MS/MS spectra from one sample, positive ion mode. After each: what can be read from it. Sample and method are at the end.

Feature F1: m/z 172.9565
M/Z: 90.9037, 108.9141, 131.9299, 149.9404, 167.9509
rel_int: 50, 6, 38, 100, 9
Reads as inorganic or metal-containing ion. It comes off at 878 s.

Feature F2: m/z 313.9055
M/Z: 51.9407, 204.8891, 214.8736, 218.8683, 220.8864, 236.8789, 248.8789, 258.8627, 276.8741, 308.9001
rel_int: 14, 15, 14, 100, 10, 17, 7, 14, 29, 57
Reads as inorganic or metal-containing ion. It comes off at 879 s.

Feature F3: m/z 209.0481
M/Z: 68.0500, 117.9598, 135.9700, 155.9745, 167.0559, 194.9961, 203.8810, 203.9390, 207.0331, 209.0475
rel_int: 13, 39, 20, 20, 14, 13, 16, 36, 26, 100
By mass alone: 68.0500 C4H6N+. It comes off at 879 s.

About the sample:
Source given for the study: environmental samples
Acquired on: Q Exactive
Preparation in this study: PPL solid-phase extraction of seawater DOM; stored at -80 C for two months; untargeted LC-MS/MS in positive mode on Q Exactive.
Setting: shipboard incubation experiment
Material: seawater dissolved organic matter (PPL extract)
Method: LC-MS/MS positive mode, Q Exactive
Title: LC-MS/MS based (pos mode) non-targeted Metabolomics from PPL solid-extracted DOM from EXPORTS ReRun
Tags: dom, EXPORTS, Marine Metabolomics
